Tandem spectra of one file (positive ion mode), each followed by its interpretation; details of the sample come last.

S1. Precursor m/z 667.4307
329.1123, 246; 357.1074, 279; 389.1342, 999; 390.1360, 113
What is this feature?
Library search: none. Tentative formulas, best first: C39H59N2O7+ (85% of fragment height). It comes off at 14.8 min.

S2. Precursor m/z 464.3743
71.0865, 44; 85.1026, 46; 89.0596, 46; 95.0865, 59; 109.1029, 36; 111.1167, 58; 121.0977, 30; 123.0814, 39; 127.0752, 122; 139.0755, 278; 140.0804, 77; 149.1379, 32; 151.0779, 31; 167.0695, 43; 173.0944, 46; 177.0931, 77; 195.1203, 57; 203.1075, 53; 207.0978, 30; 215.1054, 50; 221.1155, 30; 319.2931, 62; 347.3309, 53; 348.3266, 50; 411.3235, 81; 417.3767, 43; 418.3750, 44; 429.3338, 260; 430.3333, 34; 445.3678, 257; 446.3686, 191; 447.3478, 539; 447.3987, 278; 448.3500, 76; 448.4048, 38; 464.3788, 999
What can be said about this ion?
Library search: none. No formula scored well. Neutral losses: NH3 to 447.3478. Low-mass fragments fit 139.0755 C8H11O2+, 127.0752 C7H11O2+, 111.1167 C8H15+, 89.0596 C4H9O2+. It comes off at 14.8 min.

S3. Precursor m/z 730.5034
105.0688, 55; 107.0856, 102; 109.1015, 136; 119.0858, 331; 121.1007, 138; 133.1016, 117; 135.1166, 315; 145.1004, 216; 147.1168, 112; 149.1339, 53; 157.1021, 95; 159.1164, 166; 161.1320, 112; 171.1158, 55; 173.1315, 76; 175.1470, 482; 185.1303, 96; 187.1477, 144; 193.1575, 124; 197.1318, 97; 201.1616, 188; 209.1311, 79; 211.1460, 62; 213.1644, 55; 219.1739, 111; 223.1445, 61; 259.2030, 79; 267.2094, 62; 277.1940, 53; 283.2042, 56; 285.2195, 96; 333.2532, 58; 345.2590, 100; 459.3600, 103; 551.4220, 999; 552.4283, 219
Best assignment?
Best ion formula, uncertain: C46H68NO6+. (p = 0.58). It comes off at 14.7 min.

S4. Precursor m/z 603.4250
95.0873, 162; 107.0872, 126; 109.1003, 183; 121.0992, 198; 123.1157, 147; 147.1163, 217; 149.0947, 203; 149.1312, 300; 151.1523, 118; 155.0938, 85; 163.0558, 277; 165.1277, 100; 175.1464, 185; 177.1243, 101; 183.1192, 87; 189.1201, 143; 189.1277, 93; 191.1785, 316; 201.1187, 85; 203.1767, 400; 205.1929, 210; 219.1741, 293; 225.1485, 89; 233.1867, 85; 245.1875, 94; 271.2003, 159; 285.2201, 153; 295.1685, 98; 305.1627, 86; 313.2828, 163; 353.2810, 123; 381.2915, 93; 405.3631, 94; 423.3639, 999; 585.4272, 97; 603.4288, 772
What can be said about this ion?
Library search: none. No formula scored well. Low-mass fragments fit 109.1003 C8H13+. It comes off at 14.6 min.

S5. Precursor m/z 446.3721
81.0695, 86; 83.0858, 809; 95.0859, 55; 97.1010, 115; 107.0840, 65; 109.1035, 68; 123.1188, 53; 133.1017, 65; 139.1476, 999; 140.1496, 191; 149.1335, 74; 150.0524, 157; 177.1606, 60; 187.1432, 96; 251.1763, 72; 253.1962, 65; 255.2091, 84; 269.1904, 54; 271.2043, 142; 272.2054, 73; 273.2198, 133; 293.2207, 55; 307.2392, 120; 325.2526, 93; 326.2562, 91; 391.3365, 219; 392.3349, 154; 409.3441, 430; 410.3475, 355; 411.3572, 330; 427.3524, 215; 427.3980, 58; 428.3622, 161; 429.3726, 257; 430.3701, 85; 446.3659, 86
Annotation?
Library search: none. Tentative formulas, best first: C27H48N3O2+ (54% of fragment height). Neutral losses: H2O to 428.3622. Low-mass fragments fit 139.1476 C10H19+, 97.1010 C7H13+, 95.0859 C7H11+, 83.0858 C6H11+, 81.0695 C6H9+. It comes off at 14.6 min.

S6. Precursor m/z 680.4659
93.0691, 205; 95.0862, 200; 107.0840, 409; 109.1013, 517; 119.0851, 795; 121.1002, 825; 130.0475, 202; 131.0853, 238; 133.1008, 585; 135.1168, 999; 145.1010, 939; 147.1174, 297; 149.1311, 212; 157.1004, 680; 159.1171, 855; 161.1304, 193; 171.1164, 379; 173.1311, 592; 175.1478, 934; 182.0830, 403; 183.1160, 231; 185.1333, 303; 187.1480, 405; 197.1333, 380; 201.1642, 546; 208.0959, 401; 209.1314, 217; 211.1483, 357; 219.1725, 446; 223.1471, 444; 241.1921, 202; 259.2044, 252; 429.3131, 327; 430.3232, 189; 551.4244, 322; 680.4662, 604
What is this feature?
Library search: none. No formula scored well. Neutral losses: C5H7NO3 to 551.4244. Low-mass fragments fit 171.1164 C13H15+, 157.1004 C12H13+, 145.1010 C11H13+, 119.0851 C9H11+, 109.1013 C8H13+. It comes off at 14.8 min.

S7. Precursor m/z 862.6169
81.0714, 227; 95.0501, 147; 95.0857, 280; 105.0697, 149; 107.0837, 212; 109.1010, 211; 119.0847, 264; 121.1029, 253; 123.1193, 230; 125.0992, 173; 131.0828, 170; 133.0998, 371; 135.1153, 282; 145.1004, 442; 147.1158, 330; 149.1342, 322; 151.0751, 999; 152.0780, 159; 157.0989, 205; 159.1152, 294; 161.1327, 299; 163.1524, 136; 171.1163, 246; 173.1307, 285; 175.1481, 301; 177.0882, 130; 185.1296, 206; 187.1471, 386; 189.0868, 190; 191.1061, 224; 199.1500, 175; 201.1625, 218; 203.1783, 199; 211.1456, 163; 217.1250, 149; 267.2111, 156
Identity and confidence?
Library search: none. No formula scored well. Low-mass fragments fit 171.1163 C13H15+, 151.0751 C9H11O2+, 145.1004 C11H13+, 119.0847 C9H11+, 95.0857 C7H11+. It comes off at 14.6 min.

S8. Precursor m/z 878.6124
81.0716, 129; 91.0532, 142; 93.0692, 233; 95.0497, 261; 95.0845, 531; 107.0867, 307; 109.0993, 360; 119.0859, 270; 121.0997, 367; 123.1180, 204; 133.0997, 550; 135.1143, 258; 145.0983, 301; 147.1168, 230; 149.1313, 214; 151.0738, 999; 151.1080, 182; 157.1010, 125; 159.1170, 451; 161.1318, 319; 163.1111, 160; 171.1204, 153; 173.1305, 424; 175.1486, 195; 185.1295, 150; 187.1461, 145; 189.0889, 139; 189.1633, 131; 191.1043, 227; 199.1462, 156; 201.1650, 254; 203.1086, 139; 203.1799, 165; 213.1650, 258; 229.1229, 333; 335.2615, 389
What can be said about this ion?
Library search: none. No formula scored well. Low-mass fragments fit 163.1111 C11H15O+, 159.1170 C12H15+, 95.0845 C7H11+, 93.0692 C7H9+, 91.0532 C7H7+. It comes off at 14.6 min.

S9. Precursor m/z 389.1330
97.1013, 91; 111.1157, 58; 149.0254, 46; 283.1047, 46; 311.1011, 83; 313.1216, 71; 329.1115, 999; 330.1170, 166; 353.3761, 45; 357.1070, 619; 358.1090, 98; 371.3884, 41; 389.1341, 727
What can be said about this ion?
Best ion formula, uncertain: C19H21N2O7+. (p = 0.81). It comes off at 14.7 min.

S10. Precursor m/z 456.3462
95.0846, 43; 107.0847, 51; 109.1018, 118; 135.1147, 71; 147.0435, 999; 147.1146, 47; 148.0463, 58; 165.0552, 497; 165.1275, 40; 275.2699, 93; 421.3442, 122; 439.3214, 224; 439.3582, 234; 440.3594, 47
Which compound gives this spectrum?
Ion C29H46NO3+, likely [M+NH4]+ of C29H42O3; structure open. (p = 0.74). It comes off at 14.7 min.

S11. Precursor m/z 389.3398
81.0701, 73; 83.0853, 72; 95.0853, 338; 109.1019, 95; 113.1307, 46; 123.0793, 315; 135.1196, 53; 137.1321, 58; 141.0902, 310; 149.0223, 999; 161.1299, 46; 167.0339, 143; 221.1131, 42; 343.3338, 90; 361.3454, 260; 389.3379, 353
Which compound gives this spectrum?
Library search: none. No formula scored well. Neutral losses: CO to 361.3454. Low-mass fragments fit 137.1321 C10H17+, 95.0853 C7H11+, 83.0853 C6H11+, 81.0701 C6H9+. It comes off at 14.5 min.

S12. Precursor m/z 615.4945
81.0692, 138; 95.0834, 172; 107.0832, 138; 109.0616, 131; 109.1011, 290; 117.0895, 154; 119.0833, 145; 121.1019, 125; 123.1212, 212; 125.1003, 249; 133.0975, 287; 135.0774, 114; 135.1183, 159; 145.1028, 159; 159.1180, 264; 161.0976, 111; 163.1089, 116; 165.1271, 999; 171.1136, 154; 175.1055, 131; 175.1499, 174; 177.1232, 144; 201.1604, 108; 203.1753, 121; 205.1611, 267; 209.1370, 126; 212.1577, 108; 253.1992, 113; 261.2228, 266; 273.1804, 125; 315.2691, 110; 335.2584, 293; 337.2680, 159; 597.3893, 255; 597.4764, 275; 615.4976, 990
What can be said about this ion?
Best ion formula, uncertain: C39H67O5+. A better scan would help confirm this. It comes off at 14.8 min.

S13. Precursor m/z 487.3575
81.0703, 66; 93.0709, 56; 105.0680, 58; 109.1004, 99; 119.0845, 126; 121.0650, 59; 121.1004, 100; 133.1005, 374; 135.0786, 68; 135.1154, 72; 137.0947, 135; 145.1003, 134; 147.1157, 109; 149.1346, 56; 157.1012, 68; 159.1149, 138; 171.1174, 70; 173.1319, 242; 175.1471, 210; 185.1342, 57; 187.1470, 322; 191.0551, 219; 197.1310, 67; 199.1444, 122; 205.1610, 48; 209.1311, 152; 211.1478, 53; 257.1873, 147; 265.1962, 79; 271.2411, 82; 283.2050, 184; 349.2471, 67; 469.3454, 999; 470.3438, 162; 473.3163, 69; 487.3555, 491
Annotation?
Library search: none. No formula scored well. Neutral losses: H2O to 469.3454. Low-mass fragments fit 157.1012 C12H13+, 145.1003 C11H13+, 119.0845 C9H11+, 109.1004 C8H13+, 81.0703 C6H9+. It comes off at 14.5 min.

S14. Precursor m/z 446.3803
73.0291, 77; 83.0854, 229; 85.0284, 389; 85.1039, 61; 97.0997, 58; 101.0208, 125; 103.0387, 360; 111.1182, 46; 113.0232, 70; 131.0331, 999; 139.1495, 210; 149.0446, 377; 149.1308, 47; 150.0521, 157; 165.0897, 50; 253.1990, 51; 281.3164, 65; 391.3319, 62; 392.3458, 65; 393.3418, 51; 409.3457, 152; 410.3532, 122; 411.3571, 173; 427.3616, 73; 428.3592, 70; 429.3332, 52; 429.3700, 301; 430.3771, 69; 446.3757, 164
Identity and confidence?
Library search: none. No formula scored well. Low-mass fragments fit 113.0232 C5H5O3+, 103.0387 C4H7O3+, 85.0284 C4H5O2+, 83.0854 C6H11+. It comes off at 14.7 min.

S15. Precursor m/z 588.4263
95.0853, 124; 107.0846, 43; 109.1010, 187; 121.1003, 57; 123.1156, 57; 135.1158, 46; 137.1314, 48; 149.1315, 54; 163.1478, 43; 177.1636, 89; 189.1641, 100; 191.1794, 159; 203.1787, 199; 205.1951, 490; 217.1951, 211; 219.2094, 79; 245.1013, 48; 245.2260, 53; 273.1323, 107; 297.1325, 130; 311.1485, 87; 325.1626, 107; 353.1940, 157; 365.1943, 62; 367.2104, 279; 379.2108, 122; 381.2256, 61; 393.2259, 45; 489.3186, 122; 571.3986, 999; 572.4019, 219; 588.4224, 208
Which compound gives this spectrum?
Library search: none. Tentative formulas, best first: C35H58NO6+ (91% of fragment height). Top candidate: [M+NH4]+ of C35H54O6. Neutral losses: NH3 to 571.3986. Low-mass fragments fit 109.1010 C8H13+, 95.0853 C7H11+. It comes off at 14.5 min.

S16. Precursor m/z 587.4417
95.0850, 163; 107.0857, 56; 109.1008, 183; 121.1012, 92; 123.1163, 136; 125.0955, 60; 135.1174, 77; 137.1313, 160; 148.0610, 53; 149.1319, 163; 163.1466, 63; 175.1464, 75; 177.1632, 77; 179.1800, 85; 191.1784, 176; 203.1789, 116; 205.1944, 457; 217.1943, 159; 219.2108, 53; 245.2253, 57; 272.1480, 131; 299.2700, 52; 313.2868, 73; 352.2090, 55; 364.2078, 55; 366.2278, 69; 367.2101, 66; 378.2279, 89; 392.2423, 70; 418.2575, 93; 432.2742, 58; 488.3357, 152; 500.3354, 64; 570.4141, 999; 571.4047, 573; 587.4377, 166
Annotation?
Best ion formula, uncertain: C35H59N2O5+. (p = 0.77). It comes off at 14.6 min.

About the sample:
Source given for the study: eudicotyledons
Instrument: Maxis II q-TOF
Preparation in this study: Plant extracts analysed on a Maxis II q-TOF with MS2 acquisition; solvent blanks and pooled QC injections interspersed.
Project: Various plant parts
